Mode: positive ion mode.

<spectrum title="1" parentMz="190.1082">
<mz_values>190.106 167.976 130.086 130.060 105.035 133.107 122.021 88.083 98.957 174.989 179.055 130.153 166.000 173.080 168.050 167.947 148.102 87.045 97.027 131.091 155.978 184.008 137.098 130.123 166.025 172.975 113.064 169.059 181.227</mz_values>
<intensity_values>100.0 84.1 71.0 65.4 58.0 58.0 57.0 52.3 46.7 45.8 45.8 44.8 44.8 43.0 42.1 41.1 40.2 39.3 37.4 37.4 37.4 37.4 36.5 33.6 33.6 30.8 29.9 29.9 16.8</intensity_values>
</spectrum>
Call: Tentative composition C8H16NO4+. Some main peaks are unassigned, so the spectrum may be mixed. Retention time: 4.8 min.

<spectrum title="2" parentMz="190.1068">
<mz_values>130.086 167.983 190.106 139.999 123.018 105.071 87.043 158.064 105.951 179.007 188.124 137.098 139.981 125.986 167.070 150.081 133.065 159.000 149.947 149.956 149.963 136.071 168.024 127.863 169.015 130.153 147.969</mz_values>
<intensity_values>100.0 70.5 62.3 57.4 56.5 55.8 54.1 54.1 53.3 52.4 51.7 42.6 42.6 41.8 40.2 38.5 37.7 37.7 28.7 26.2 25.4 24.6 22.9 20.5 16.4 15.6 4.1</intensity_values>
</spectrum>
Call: Tentative composition C8H16NO4+. A better scan would help confirm this. Some main peaks are unassigned, so the spectrum may be mixed. Retention time: 4.8 min.

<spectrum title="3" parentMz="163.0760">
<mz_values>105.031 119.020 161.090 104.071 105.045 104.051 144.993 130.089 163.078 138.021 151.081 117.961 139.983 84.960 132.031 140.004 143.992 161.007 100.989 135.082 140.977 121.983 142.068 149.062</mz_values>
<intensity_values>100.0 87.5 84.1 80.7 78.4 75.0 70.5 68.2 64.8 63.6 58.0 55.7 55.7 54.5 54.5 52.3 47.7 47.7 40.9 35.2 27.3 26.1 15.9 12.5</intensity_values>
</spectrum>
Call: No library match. Formula: undetermined. Losses from the precursor: CO to 135.082. Retention time: 4.5 min.

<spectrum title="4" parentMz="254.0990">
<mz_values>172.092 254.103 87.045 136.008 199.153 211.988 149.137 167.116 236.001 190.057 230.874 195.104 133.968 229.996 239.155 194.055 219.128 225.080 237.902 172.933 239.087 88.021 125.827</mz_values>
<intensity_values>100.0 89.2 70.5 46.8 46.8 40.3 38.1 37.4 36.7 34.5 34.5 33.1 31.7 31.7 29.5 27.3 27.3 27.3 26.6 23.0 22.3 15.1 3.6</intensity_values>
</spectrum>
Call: Tentative composition C10H17NNaO5+. A better scan would help confirm this. Some main peaks are unassigned, so the spectrum may be mixed. Retention time: 4.4 min.

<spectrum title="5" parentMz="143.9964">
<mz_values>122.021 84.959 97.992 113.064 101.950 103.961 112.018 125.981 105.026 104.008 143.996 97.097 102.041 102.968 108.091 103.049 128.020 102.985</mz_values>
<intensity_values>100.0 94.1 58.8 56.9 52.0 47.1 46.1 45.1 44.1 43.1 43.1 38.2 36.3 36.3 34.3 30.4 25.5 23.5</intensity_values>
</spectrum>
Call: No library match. Formula: undetermined. Losses from the precursor: C3H6 to 101.950. Retention time: 4.6 min.

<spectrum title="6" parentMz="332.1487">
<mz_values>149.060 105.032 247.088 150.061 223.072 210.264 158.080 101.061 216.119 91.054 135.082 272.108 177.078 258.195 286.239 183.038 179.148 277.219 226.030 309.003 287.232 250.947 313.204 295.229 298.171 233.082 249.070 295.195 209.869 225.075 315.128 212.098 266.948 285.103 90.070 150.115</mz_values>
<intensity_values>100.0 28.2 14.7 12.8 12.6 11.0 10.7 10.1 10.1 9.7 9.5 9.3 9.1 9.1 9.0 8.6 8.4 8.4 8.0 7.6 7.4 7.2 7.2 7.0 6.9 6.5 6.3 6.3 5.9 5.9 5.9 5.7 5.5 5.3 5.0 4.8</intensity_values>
<ann>"C9H9O2+" "" "" "" "" "" "" "C5H9O2+" "" "C7H7+" "C9H11O+" "" "" "" "" "" "" "" "" "" "" "" "" "" "" "C13H13O4+" "" "" "" "C11H13O5+" "" "" "" "" "" ""</ann>
</spectrum>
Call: Tentative composition C18H22NO5+. A better scan would help confirm this. Confidence 0.80. Retention time: 4.6 min.
Possible structures for C18H18O5 [M+NH4]+ (probability): Diethylene glycol dibenzoate, O=C(OCCOCCOC(=O)c1ccccc1)c1ccccc1, p=0.22; other, p=0.78

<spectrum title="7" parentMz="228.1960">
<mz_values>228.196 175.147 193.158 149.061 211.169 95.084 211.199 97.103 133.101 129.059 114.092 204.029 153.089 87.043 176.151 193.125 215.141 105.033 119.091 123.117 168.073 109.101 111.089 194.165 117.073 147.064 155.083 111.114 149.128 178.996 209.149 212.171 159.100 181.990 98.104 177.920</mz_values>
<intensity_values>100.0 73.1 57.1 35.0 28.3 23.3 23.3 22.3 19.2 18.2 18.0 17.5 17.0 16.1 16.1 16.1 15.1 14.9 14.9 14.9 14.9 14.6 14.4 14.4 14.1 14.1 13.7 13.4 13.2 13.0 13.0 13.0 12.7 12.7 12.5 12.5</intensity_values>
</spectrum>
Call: Tentative composition C13H26NO2+. Some main peaks are unassigned, so the spectrum may be mixed. Retention time: 4.5 min.

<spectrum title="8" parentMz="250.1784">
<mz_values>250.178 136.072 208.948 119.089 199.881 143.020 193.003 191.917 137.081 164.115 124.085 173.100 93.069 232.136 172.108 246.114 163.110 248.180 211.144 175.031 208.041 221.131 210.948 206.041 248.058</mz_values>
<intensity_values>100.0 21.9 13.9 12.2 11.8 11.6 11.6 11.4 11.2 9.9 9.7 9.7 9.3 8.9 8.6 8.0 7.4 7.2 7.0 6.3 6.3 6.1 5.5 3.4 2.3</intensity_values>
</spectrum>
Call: Tentative composition C13H25NNaO2+. Another ion of the same compound would help confirm this. Retention time: 4.5 min.

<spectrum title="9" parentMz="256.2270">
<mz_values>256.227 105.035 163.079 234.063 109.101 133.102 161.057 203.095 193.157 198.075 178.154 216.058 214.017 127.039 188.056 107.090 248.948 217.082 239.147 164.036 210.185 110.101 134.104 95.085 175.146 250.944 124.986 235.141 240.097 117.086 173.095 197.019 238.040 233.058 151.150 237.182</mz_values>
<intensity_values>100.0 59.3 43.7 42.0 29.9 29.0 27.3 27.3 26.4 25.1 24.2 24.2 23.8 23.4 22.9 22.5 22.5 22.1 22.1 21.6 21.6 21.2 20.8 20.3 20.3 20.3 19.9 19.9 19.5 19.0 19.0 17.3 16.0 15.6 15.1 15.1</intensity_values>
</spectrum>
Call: Tentative composition C15H30NO2+. Some main peaks are unassigned, so the spectrum may be mixed. Retention time: 4.9 min.

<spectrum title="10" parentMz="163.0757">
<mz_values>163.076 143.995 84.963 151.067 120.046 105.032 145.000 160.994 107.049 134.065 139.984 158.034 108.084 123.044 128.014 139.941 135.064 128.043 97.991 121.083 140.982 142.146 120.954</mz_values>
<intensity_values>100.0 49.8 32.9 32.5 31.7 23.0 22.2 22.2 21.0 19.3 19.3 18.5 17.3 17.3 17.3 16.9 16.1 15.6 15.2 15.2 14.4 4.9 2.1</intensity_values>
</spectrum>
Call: Tentative composition C10H11O2+. A better scan would help confirm this. Some main peaks are unassigned, so the spectrum may be mixed. Retention time: 4.5 min.

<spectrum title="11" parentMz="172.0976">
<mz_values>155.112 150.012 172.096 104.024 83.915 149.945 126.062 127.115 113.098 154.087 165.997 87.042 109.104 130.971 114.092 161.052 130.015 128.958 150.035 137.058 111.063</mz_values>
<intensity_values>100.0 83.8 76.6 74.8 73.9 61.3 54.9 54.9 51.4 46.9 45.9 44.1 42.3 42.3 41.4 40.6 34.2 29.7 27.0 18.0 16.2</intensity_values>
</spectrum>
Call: Tentative composition C8H14NO3+. A better scan would help confirm this. Some main peaks are unassigned, so the spectrum may be mixed. Retention time: 4.6 min.

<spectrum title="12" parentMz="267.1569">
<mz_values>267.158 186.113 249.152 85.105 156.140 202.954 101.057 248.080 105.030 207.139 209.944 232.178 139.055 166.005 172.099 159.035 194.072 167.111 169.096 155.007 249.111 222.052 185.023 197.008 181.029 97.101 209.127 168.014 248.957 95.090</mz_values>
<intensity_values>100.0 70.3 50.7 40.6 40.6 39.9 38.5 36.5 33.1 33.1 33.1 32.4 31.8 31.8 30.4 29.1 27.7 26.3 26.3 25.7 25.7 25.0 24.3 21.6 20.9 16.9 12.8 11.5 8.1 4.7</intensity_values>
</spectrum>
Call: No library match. Formula: undetermined. Fragments with one fitting formula: 97.101 C7H13+. Retention time: 4.8 min.

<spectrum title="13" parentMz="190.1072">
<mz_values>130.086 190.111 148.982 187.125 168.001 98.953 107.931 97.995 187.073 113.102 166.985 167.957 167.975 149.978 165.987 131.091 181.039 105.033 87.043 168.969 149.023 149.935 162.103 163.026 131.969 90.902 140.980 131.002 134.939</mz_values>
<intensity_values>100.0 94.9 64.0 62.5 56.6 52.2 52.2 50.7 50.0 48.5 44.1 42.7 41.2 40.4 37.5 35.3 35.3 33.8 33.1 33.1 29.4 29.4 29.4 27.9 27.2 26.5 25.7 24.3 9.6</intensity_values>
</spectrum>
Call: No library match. Formula: undetermined. Losses from the precursor: C2H4O2 to 130.086. Fragments with one fitting formula: 87.043 C4H7O2+. Retention time: 4.7 min.

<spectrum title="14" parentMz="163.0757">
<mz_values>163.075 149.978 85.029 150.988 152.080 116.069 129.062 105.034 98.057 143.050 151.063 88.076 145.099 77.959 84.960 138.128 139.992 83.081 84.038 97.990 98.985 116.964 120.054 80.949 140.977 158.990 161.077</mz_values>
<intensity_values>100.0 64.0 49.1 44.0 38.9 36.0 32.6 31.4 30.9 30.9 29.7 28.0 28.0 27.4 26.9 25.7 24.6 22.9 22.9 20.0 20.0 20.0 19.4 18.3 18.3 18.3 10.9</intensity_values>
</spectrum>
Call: Tentative composition C10H11O2+. A better scan would help confirm this. Some main peaks are unassigned, so the spectrum may be mixed. Retention time: 4.4 min.

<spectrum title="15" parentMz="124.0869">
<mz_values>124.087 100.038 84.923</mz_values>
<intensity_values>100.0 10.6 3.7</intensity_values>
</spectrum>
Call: Tentative composition C6H10N3+. A better scan would help confirm this. Retention time: 4.8 min.

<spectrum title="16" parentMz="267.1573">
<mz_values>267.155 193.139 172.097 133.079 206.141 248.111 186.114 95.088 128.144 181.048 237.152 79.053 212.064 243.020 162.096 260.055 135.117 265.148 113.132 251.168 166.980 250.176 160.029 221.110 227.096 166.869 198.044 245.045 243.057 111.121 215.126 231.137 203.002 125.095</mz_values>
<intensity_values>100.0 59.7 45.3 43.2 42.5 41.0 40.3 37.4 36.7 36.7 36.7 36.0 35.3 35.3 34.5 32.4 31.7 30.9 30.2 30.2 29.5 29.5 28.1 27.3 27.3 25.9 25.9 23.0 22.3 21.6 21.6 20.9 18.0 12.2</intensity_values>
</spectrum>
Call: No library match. Formula: undetermined. Losses from the precursor: 2 H2O to 231.137. Fragments with one fitting formula: 128.144 C8H18N+, 113.132 C8H17+. Retention time: 4.6 min.

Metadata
Species: Homo sapiens
MS platform: maXis (Bruker Daltonics maXis series)
Preparation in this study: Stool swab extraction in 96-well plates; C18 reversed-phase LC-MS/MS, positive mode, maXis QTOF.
Sample: material: human stool
Data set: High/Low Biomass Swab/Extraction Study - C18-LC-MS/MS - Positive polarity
